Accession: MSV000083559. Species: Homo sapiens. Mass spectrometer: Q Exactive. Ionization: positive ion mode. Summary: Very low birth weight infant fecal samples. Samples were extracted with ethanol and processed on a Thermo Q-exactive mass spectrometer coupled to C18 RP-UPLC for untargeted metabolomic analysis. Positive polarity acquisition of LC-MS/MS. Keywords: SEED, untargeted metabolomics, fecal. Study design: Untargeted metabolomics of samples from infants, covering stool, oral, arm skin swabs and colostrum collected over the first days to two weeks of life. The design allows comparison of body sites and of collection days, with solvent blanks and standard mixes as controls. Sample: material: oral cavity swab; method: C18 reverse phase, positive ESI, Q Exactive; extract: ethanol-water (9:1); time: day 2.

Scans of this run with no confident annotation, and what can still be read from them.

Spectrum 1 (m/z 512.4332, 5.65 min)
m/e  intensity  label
163.1119  100.00  C11H15O+
81.0700  94.24  C6H9+
221.1538  86.18  C14H21O2+
181.1224  77.49  C11H17O2+
139.0755  69.19  C8H11O2+
145.1012  69.04  C11H13+
95.0491  60.45  C6H7O+
151.0756  55.91  C9H11O2+
99.0441  49.49  C5H7O2+
135.1166  43.07  C10H15+
193.1228  36.18  C12H17O2+
175.1117  35.74  C12H15O+
97.0650  33.45  C6H9O+
119.0855  33.33  C9H11+
209.1177  31.42  C12H17O3+
57.0703  31.08  C4H9+
109.0647  30.08  C7H9O+
167.1071  29.25  C10H15O2+
239.1642  27.95  C14H23O3+
179.1440  26.78  C12H19O+
203.1434  24.27  C14H19O+
161.1326  23.03  C12H17+
121.1013  22.53
107.0854  22.00  C8H11+
133.1011  21.06
101.0598  19.09  C5H9O2+
95.0856  17.65  C7H11+
89.0597  16.44
Annotation: Likely formula C30H54O5 ([M+NH4]+, ion C30H58NO5+).

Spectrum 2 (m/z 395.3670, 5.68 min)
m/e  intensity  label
395.3675  100.00  C29H47+ (precursor)
81.0701  68.80  C6H9+
145.1013  60.69  C11H13+
159.1169  60.21  C12H15+
147.1168  45.07  C11H15+
133.1012  44.90
95.0855  41.77  C7H11+
57.0704  30.18  C4H9+
71.0859  29.59  C5H11+
69.0702  26.93  C5H9+
97.1011  26.56  C7H13+
109.1012  25.17  C8H13+
85.1013  24.00  C6H13+
83.0856  22.17  C6H11+
107.0855  22.02  C8H11+
173.1326  21.64  C13H17+
105.0697  20.29  C8H9+
89.0598  17.11
111.1166  16.30  C8H15+
123.1169  14.95  C9H15+
199.1485  14.43  C15H19+
119.0856  14.40  C9H11+
93.0700  13.65  C7H9+
135.1164  13.37  C10H15+
67.0545  12.83  C5H7+
131.0854  12.73  C10H11+
161.1323  12.49  C12H17+
121.1012  12.46
Annotation: Likely formula C29H50O2 ([M+H-2H2O]+, ion C29H47+). Likely class: Steroids and steroid derivatives.

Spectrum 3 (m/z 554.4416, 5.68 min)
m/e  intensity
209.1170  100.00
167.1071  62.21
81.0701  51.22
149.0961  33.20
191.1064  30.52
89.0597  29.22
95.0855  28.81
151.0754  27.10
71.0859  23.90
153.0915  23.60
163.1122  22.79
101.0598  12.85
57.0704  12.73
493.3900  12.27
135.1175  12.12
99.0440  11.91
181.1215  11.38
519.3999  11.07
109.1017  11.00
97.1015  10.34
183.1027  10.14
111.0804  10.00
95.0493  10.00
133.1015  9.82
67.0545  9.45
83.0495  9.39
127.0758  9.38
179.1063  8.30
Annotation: Ranked ion formulas (unconfirmed): C32H60NO6+ (score 0.75, explains 97%). The first would be C32H56O6 as [M+NH4]+. Under C32H60NO6+: peaks explained: 493.3900 C30H53O5+, 209.1170 C12H17O3+, 191.1064 C12H15O2+, 183.1027 C10H15O3+, 181.1215 C11H17O2+, 179.1063 C11H15O2+, 167.1071 C10H15O2+, 163.1122 C11H15O+, 153.0915 C9H13O2+, 151.0754 C9H11O2+, 149.0961 C10H13O+, 135.1175 C10H15+, 127.0758 C7H11O2+, 111.0804 C7H11O+, 109.1017 C8H13+, 101.0598 C5H9O2+, 99.0440 C5H7O2+, 97.1015 C7H13+, 95.0855 C7H11+, 95.0493 C6H7O+, 83.0495 C5H7O+, 81.0701 C6H9+, 71.0859 C5H11+, 67.0545 C5H7+, 57.0704 C4H9+.

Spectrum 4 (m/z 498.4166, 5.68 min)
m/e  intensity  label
99.0442  100.00  C5H7O2+
211.1332  70.95  C12H19O3+
193.1224  63.13  C12H17O2+
175.1121  58.11  C12H15O+
133.1012  45.85
101.0597  42.55  C5H9O2+
85.0649  31.52  C5H9O+
113.0598  29.61  C6H9O2+
147.1170  19.79  C11H15+
129.0545  14.89  C6H9O3+
151.1117  14.67  C10H15O+
81.0701  14.07  C6H9+
157.1016  11.74  C12H13+
55.0548  11.37  C4H7+
95.0855  10.80  C7H11+
105.0695  10.51  C8H9+
93.0698  9.53  C7H9+
119.0853  9.39  C9H11+
127.0752  8.83  C7H11O2+
83.0856  8.49  C6H11+
109.1012  8.28  C8H13+
67.0546  5.47  C5H7+
83.0491  5.12  C5H7O+
165.1272  4.92  C11H17O+
194.1260  4.73
212.1364  4.35
176.1151  4.04
71.0495  3.96
Annotation: Best ion formula, uncertain: C29H56NO5+. This ion alone may not settle the call.

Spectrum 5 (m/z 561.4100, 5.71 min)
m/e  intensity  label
561.4134  100.00  C32H58NaO6+ (precursor)
71.0858  11.15  C5H11+
81.0703  8.81  C6H9+
95.0860  8.78  C7H11+
109.1015  7.84  C8H13+
117.8806  7.71
57.0704  6.73  C4H9+
357.2545  6.67
166.8799  6.10
Annotation: Best ion formula, uncertain: C32H58NaO6+. This ion alone may not settle the call.

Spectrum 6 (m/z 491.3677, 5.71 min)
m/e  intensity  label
491.3707  100.00  C28H52NaO5+ (precursor)
57.0704  20.13  C4H9+
89.0595  10.20
177.1116  5.96
85.1012  5.94  C6H13+
109.1010  5.69  C8H13+
107.0859  5.47  C8H11+
133.0858  5.47
95.0855  5.14  C7H11+
82.9682  5.08
73.0285  5.00  C3H5O2+
Annotation: Likely formula C28H52O5 ([M+Na]+, ion C28H52NaO5+). This scan alone may not settle the call.

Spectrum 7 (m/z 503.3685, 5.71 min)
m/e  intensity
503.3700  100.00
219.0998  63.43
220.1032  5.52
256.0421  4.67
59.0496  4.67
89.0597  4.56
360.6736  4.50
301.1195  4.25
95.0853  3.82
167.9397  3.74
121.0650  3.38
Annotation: Fragments with one fitting formula: 95.0853 C7H11+, 89.0597 C4H9O2+, 59.0496 C3H7O+.

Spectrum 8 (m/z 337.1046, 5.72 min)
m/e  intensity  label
337.1041  100.00  C18H18NaO5+ (precursor)
97.0646  7.11  C6H9O+
81.0699  5.55  C6H9+
89.0599  4.85
151.0966  4.32
71.0857  4.19  C5H11+
83.0853  3.42  C6H11+
234.1585  3.22
73.0289  3.14  C3H5O2+
222.9486  3.11
57.0704  3.10  C4H9+
97.1017  3.02  C7H13+
85.0283  2.99  C4H5O2+
149.1321  2.79
88.9900  2.57
87.0444  2.47  C4H7O2+
Annotation: Best ion formula, uncertain: C18H18NaO5+. This scan alone may not settle the call.

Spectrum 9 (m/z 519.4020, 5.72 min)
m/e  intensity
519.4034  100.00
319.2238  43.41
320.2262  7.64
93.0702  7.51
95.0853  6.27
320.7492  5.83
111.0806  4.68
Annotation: Fragments with one fitting formula: 95.0853 C7H11+, 93.0702 C7H9+.

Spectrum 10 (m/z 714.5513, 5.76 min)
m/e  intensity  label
262.2529  100.00  C18H32N+
263.2556  17.99
81.0702  11.57  C6H9+
250.2539  9.63  C17H32N+
516.4792  9.42  C34H62NO2+
280.2628  7.96  C18H34NO+
83.0860  6.87  C6H11+
95.0857  4.39  C7H11+
121.1012  4.26
93.0703  4.04  C7H9+
147.1169  3.45
71.0859  3.27
119.0855  3.05
107.0855  2.94
133.1014  2.93
94.0653  2.89
67.0546  2.87
161.1328  2.87
101.0598  2.82
245.2275  2.72
59.0498  2.65
109.1011  2.48
96.0809  2.30
105.0699  2.28
125.0962  2.18
79.0543  2.12
97.1011  2.08
645.5604  2.02
Annotation: Tentatively the lipid HexCer 34:2;O3 (C40H75NO9, [M+H]+).

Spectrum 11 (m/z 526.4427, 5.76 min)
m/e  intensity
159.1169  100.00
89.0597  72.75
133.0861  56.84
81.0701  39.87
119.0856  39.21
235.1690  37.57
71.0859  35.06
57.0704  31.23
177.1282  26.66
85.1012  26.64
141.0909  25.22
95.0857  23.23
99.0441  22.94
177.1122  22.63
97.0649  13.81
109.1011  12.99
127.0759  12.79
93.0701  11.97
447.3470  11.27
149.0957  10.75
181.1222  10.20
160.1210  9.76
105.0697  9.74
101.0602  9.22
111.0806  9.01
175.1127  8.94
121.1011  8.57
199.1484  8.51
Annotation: Fragments with one fitting formula: 159.1169 C12H15+, 127.0759 C7H11O2+, 119.0856 C9H11+, 109.1011 C8H13+, 105.0697 C8H9+, 101.0602 C5H9O2+, 95.0857 C7H11+, 93.0701 C7H9+, 89.0597 C4H9O2+, 85.1012 C6H13+, 81.0701 C6H9+, 71.0859 C5H11+, 57.0704 C4H9+. Often a marker: 89.0597 (polyethylene glycol unit); isomers are possible.

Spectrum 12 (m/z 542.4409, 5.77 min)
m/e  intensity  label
209.1175  100.00  C12H17O3+
81.0702  69.38  C6H9+
167.1069  47.97  C10H15O2+
101.0597  26.46  C5H9O2+
149.0960  26.32  C10H13O+
191.1065  26.27  C12H15O2+
95.0857  20.03  C7H11+
163.1122  19.76  C11H15O+
93.0700  19.46  C7H9+
107.0856  19.12  C8H11+
210.1210  16.44
507.4032  11.85  C31H55O5+ loss of H2O + NH3
89.0598  11.74
71.0858  11.46  C5H11+
121.1014  10.47
109.1011  8.89  C8H13+
67.0546  8.29  C5H7+
227.1287  8.08  C12H19O4+
119.0857  7.87  C9H11+
111.0805  7.82  C7H11O+
57.0704  7.72  C4H9+
99.0440  7.61  C5H7O2+
99.0808  7.44  C6H11O+
109.0645  6.95  C7H9O+
129.0545  6.46  C6H9O3+
135.0807  6.40
105.0705  6.34  C8H9+
123.1164  6.28  C9H15+
Annotation: Likely formula C31H56O6 ([M+NH4]+, ion C31H60NO6+). This scan alone may not settle the call.

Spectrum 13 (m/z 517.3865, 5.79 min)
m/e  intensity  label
233.1151  100.00  C12H18NaO3+
517.3862  24.72  C30H54NaO5+ (precursor)
234.1182  13.45
363.1731  5.22
307.1082  2.02
Annotation: Likely formula C30H54O5 ([M+Na]+, ion C30H54NaO5+). This ion alone may not settle the call.

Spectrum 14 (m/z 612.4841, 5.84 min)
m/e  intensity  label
293.1744  100.00  C17H25O4+
183.1016  64.79  C10H15O3+
167.1068  63.67  C10H15O2+
149.0965  57.08  C10H13O+
195.1015  52.29  C11H15O3+
99.0440  43.38  C5H7O2+
229.1073  42.38  C11H17O5+
163.1121  41.67  C11H15O+
275.1636  40.38  C17H23O3+
165.0912  36.55  C10H13O2+
369.3365  31.57  C23H45O3+
227.1274  31.30  C12H19O4+
95.0856  29.81  C7H11+
109.0646  29.32  C7H9O+
137.0960  28.10  C9H13O+
81.0700  27.98  C6H9+
199.0967  27.37  C10H15O4+
577.4487  25.24  C35H61O6+ loss of H2O + NH3
121.1013  24.41
311.1845  22.50  C17H27O5+
107.0853  20.69  C8H11+
155.0703  20.52  C8H11O3+
57.0703  20.09  C4H9+
294.1776  19.15
151.1115  18.77  C10H15O+
93.0698  18.68  C7H9+
135.1168  18.60  C10H15+
71.0857  18.58  C5H11+
Annotation: Best ion formula, uncertain: C35H66NO7+.

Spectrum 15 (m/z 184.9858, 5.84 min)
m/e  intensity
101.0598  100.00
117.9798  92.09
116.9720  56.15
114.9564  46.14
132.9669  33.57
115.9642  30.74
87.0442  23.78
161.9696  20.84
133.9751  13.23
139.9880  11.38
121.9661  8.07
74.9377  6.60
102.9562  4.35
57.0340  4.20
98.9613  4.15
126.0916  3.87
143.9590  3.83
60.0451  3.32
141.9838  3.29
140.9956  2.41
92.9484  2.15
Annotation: Reads as inorganic or metal-containing ion.
